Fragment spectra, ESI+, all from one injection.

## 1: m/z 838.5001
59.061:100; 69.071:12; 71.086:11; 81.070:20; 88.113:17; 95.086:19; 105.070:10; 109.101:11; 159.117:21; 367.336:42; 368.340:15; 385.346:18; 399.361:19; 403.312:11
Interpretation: Small ions: 159.117 C12H15+, 109.101 C8H13+, 105.070 C8H9+, 95.086 C7H11+, 88.113 C5H14N+, 81.070 C6H9+, 71.086 C5H11+, 69.071 C5H9+, 59.061 C2H7N2+. No formula scored well. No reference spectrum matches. Elutes at 729 s.

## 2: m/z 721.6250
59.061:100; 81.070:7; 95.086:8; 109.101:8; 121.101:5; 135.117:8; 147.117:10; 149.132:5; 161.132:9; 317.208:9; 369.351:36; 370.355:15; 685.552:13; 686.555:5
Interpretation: Ion formula probably C47H81N2O3+. Another ion of the same compound would help confirm this. Confidence 0.68. Elutes at 729 s.
Peak formulas, by exact mass: 161.132 = C12H17+ | 149.132 = C11H17+ | 147.117 = C11H15+ | 135.117 = C10H15+ | 121.101 = C9H13+ | 109.101 = C8H13+ | 95.086 = C7H11+ | 81.070 = C6H9+ | 59.061 = C2H7N2+

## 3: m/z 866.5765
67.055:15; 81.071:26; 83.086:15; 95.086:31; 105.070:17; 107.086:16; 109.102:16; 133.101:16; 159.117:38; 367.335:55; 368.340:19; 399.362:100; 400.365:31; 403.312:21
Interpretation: Small ions: 133.101 C10H13+, 109.102 C8H13+, 107.086 C8H11+, 105.070 C8H9+, 95.086 C7H11+, 83.086 C6H11+, 81.071 C6H9+, 67.055 C5H7+. No formula scored well. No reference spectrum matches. Elutes at 729 s.

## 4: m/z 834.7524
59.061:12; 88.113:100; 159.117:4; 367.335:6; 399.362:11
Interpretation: Ion formula probably C52H100NO6+. Confidence 0.86. Elutes at 730 s.
Peak formulas, by exact mass: 399.362 = C28H47O+ | 367.335 = C27H43+ | 159.117 = C12H15+

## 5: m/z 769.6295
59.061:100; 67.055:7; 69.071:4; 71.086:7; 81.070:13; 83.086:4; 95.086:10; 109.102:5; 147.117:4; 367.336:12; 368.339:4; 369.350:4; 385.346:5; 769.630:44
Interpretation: Ion formula probably C47H86NaO6+. A better scan would help confirm this. Some main peaks are unassigned, so the spectrum may be mixed. Elutes at 730 s.

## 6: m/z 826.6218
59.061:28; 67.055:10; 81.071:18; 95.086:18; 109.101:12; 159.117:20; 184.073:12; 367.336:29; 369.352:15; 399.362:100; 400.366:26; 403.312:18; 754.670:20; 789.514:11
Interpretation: Small ions: 109.101 C8H13+, 95.086 C7H11+, 81.071 C6H9+, 67.055 C5H7+, 59.061 C2H7N2+. No formula scored well. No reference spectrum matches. Elutes at 731 s.

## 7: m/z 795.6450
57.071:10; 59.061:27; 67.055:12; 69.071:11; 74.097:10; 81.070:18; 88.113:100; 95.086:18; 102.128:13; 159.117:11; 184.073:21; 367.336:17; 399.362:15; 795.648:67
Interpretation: The ion is C49H88NaO6+. Another ion of the same compound would help confirm this. Elutes at 731 s.

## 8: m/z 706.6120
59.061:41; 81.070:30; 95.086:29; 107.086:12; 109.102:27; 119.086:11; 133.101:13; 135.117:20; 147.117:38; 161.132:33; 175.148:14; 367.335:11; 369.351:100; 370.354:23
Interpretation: Likely the lipid CE 20:4;O (C47H76O3, [M+NH4]+). A better scan would help confirm this. Confidence 0.72. Elutes at 732 s.
Peak formulas, by exact mass: 369.351 = C27H45+ | 367.335 = C27H43+ | 175.148 = C13H19+ | 161.132 = C12H17+ | 147.117 = C11H15+ | 135.117 = C10H15+ | 133.101 = C10H13+ | 119.086 = C9H11+ | 109.102 = C8H13+ | 107.086 = C8H11+ | 95.086 = C7H11+ | 81.070 = C6H9+

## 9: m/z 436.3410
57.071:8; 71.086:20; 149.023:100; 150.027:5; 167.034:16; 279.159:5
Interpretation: Likely formula C26H42O4 ([M+NH4]+, ion C26H46NO4+). Likely class: Benzene and substituted derivatives. Confidence 0.93. Elutes at 732 s.
Chance of each structure for C26H42O4 [M+NH4]+: Dinonyl phthalate, CCCCCCCCCOC(=O)c1ccccc1C(=O)OCCCCCCCCC, p=0.11 | Octyl decyl phthalate, CCCCCCCCCCOC(=O)c1ccccc1C(=O)OCCCCCCCC, p=0.05 | 1-O-heptyl 2-O-undecyl benzene-1,2-dicarboxylate, CCCCCCCCCCCOC(=O)c1ccccc1C(=O)OCCCCCCC, p=0.04 | bis(2-ethylheptyl) benzene-1,2-dicarboxylate, CCCCCC(CC)COC(=O)c1ccccc1C(=O)OCC(CC)CCCCC, p=0.03 | something else, p=0.77
Peak formulas, by exact mass: 279.159 = C16H23O4+ | 167.034 = C8H7O4+ | 149.023 = C8H5O3+ | 71.086 = C5H11+ | 57.071 = C4H9+

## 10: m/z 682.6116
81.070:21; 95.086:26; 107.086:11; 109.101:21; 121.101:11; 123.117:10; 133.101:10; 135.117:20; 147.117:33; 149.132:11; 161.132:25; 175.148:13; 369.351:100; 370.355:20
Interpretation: Likely the lipid CE 18:2;O (C45H76O3, [M+NH4]+). Confidence 0.84. Elutes at 733 s.
Peak formulas, by exact mass: 369.351 = C27H45+ | 175.148 = C13H19+ | 161.132 = C12H17+ | 149.132 = C11H17+ | 147.117 = C11H15+ | 135.117 = C10H15+ | 133.101 = C10H13+ | 123.117 = C9H15+ | 121.101 = C9H13+ | 109.101 = C8H13+ | 107.086 = C8H11+ | 95.086 = C7H11+ | 81.070 = C6H9+

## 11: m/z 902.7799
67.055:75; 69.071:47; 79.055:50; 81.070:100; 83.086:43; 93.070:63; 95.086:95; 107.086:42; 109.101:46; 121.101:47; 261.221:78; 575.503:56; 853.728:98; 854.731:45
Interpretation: Ion formula probably C56H104NO7+. Confidence 0.74. Elutes at 733 s.
Peak formulas, by exact mass: 853.728 = C55H97O6+ (CH7NO lost) | 575.503 = C37H67O4+ | 261.221 = C18H29O+ | 121.101 = C9H13+ | 109.101 = C8H13+ | 107.086 = C8H11+ | 95.086 = C7H11+ | 93.070 = C7H9+ | 83.086 = C6H11+ | 81.070 = C6H9+ | 79.055 = C6H7+ | 69.071 = C5H9+ | 67.055 = C5H7+

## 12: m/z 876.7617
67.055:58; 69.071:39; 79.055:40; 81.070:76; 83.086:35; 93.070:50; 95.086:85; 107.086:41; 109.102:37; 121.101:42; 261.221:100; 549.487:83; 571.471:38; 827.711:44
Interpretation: Ion formula probably C54H102NO7+. Elutes at 733 s.
Peak formulas, by exact mass: 827.711 = C53H95O6+ (CH7NO lost) | 549.487 = C35H65O4+ | 261.221 = C18H29O+ | 121.101 = C9H13+ | 109.102 = C8H13+ | 107.086 = C8H11+ | 95.086 = C7H11+ | 93.070 = C7H9+ | 83.086 = C6H11+ | 81.070 = C6H9+ | 79.055 = C6H7+ | 69.071 = C5H9+ | 67.055 = C5H7+

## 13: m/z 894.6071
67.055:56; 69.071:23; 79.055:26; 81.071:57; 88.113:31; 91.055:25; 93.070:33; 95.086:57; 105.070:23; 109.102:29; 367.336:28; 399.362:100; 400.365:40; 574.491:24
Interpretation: Small ions: 109.102 C8H13+, 105.070 C8H9+, 95.086 C7H11+, 93.070 C7H9+, 91.055 C7H7+, 88.113 C5H14N+, 81.071 C6H9+, 79.055 C6H7+, 69.071 C5H9+, 67.055 C5H7+. Often a marker: 91.055 (benzyl or tropylium); isomers are possible. No formula scored well. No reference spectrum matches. Elutes at 734 s.

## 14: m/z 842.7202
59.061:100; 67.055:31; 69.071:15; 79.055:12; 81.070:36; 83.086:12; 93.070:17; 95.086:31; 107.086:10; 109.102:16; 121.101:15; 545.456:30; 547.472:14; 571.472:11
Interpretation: Ion formula probably C53H96NO6+. Confidence 0.81. Elutes at 734 s.
Peak formulas, by exact mass: 571.472 = C37H63O4+ | 547.472 = C35H63O4+ | 545.456 = C35H61O4+ | 121.101 = C9H13+ | 109.102 = C8H13+ | 107.086 = C8H11+ | 95.086 = C7H11+ | 93.070 = C7H9+ | 83.086 = C6H11+ | 81.070 = C6H9+ | 79.055 = C6H7+ | 69.071 = C5H9+ | 67.055 = C5H7+

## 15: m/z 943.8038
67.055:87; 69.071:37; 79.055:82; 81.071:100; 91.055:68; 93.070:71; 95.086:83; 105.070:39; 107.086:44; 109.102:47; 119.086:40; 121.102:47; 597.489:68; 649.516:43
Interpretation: Ion formula probably C58H107N2O7+. Another ion of the same compound would help confirm this. Confidence 0.71. Elutes at 734 s.
Peak formulas, by exact mass: 649.516 = C38H69N2O6+ | 121.102 = C9H13+ | 119.086 = C9H11+ | 109.102 = C8H13+ | 107.086 = C8H11+ | 105.070 = C8H9+ | 95.086 = C7H11+ | 93.070 = C7H9+ | 91.055 = C7H7+ | 81.071 = C6H9+ | 79.055 = C6H7+ | 69.071 = C5H9+ | 67.055 = C5H7+

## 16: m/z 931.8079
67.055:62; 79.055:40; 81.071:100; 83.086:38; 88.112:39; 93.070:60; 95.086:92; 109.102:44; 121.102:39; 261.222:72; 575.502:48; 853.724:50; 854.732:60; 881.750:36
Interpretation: Ion formula probably C57H107N2O7+. Another ion of the same compound would help confirm this. Confidence 0.85. Elutes at 734 s.
Peak formulas, by exact mass: 881.750 = C56H99NO6+• | 854.732 = C54H96NO6+ (C3H11NO lost) | 853.724 = C55H97O6+ (C2H10N2O lost) | 261.222 = C18H29O+ | 121.102 = C9H13+ | 109.102 = C8H13+ | 95.086 = C7H11+ | 93.070 = C7H9+ | 88.112 = C5H14N+ | 83.086 = C6H11+ | 81.071 = C6H9+ | 79.055 = C6H7+ | 67.055 = C5H7+

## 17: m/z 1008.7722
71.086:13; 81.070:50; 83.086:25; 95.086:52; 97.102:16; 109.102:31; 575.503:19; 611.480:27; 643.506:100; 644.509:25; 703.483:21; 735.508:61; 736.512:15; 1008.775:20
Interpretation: Small ions: 109.102 C8H13+, 97.102 C7H13+, 95.086 C7H11+, 83.086 C6H11+, 81.070 C6H9+, 71.086 C5H11+. No formula scored well. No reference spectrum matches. Elutes at 734 s.

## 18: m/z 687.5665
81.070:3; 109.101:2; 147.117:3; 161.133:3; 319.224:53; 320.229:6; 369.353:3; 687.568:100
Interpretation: Likely formula C45H76O3 ([M+Na]+, ion C45H76NaO3+). Likely class: Steroids and steroid derivatives. Confidence 0.80. Elutes at 735 s.
Peak formulas, by exact mass: 687.568 = C45H76NaO3+ (precursor) | 319.224 = C18H32NaO3+ | 161.133 = C12H17+ | 147.117 = C11H15+ | 109.101 = C8H13+ | 81.070 = C6H9+

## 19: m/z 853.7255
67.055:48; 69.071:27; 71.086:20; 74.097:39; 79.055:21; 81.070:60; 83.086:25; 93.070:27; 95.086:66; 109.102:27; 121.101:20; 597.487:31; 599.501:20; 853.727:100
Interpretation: Likely formula C53H98O6 ([M+Na]+, ion C53H98NaO6+). Likely class: Glycerolipids. Confidence 0.72. Elutes at 735 s.
Peak formulas, by exact mass: 853.727 = C53H98NaO6+ (precursor) | 597.487 = C37H66NaO4+ | 121.101 = C9H13+ | 109.102 = C8H13+ | 95.086 = C7H11+ | 93.070 = C7H9+ | 83.086 = C6H11+ | 81.070 = C6H9+ | 79.055 = C6H7+ | 71.086 = C5H11+ | 69.071 = C5H9+ | 67.055 = C5H7+

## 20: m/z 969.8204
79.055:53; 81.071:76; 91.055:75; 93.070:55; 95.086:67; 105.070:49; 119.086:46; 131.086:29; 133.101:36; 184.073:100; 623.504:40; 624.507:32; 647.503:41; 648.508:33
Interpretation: Small ions: 133.101 C10H13+, 131.086 C10H11+, 119.086 C9H11+, 105.070 C8H9+, 95.086 C7H11+, 93.070 C7H9+, 91.055 C7H7+, 81.071 C6H9+, 79.055 C6H7+. Often a marker: 91.055 (benzyl or tropylium); isomers are possible. No formula scored well. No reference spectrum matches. Elutes at 736 s.

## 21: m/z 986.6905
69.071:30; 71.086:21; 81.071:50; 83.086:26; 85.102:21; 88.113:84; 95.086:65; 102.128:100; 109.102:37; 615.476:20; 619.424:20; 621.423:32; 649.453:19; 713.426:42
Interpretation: Small ions: 109.102 C8H13+, 102.128 C6H16N+, 95.086 C7H11+, 88.113 C5H14N+, 85.102 C6H13+, 83.086 C6H11+, 81.071 C6H9+, 71.086 C5H11+, 69.071 C5H9+. No formula scored well. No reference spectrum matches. Elutes at 736 s.

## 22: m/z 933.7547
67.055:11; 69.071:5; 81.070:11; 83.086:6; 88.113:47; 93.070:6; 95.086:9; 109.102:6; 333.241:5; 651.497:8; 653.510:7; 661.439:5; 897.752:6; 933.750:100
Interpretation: Ion formula probably C58H102NaO7+. Confidence 0.74. Elutes at 736 s.
Peak formulas, by exact mass: 933.750 = C58H102NaO7+ (precursor) | 653.510 = C40H70NaO5+ | 333.241 = C19H34NaO3+ | 109.102 = C8H13+ | 95.086 = C7H11+ | 93.070 = C7H9+ | 83.086 = C6H11+ | 81.070 = C6H9+ | 69.071 = C5H9+ | 67.055 = C5H7+

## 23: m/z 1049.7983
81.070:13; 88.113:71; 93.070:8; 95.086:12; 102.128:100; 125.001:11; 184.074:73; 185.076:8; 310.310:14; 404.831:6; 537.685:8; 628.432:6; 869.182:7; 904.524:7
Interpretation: Small ions: 102.128 C6H16N+, 95.086 C7H11+, 93.070 C7H9+, 88.113 C5H14N+, 81.070 C6H9+. No formula scored well. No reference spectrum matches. Elutes at 737 s.

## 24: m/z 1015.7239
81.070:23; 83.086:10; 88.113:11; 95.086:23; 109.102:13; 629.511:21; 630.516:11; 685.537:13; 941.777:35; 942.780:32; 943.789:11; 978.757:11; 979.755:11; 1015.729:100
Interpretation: Precursor loses HCl to 979.755. Small ions: 109.102 C8H13+, 95.086 C7H11+, 88.113 C5H14N+, 83.086 C6H11+, 81.070 C6H9+. No formula scored well. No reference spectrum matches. Elutes at 738 s.

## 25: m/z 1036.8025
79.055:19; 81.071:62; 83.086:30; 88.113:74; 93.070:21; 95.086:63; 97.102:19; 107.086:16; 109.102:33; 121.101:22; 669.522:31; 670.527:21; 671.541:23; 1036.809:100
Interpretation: Small ions: 121.101 C9H13+, 109.102 C8H13+, 107.086 C8H11+, 97.102 C7H13+, 95.086 C7H11+, 93.070 C7H9+, 88.113 C5H14N+, 83.086 C6H11+, 81.071 C6H9+, 79.055 C6H7+. No formula scored well. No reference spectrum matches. Elutes at 738 s.

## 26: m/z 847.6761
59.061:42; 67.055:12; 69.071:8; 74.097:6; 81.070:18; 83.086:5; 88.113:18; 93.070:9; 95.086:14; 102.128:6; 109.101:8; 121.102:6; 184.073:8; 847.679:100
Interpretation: Ion formula probably C53H92NaO6+. Confidence 0.72. Elutes at 738 s.
Peak formulas, by exact mass: 847.679 = C53H92NaO6+ (precursor) | 184.073 = C9H12O4+• | 121.102 = C9H13+ | 109.101 = C8H13+ | 95.086 = C7H11+ | 93.070 = C7H9+ | 83.086 = C6H11+ | 81.070 = C6H9+ | 69.071 = C5H9+ | 67.055 = C5H7+

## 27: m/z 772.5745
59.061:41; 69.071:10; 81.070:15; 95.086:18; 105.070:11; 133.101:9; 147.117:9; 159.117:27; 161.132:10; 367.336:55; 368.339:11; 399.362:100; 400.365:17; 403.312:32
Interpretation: Small ions: 147.117 C11H15+, 133.101 C10H13+, 105.070 C8H9+, 95.086 C7H11+, 81.070 C6H9+, 69.071 C5H9+, 59.061 C2H7N2+. No formula scored well. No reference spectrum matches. Elutes at 740 s.

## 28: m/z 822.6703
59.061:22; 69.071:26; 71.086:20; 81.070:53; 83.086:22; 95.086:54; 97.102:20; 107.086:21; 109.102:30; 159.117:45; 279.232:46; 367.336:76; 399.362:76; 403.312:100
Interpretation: Small ions: 109.102 C8H13+, 107.086 C8H11+, 97.102 C7H13+, 95.086 C7H11+, 83.086 C6H11+, 81.070 C6H9+, 71.086 C5H11+, 69.071 C5H9+, 59.061 C2H7N2+. No formula scored well. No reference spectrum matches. Elutes at 741 s.

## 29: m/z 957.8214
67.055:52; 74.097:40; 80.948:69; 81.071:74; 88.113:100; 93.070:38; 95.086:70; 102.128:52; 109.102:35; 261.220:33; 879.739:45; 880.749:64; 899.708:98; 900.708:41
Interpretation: Ion formula probably C59H109N2O7+. Another ion of the same compound would help confirm this. Confidence 0.85. Elutes at 742 s.
Peak formulas, by exact mass: 880.749 = C56H98NO6+ (C3H11NO lost) | 879.739 = C56H97NO6+• | 261.220 = C13H29N2O3+ | 109.102 = C8H13+ | 102.128 = C6H16N+ | 95.086 = C7H11+ | 93.070 = C7H9+ | 88.113 = C5H14N+ | 81.071 = C6H9+ | 74.097 = C4H12N+ | 67.055 = C5H7+

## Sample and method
Run type: pooled QC
Study: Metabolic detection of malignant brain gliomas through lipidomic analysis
Keywords: Malignant brain gliomas, Lipidomics
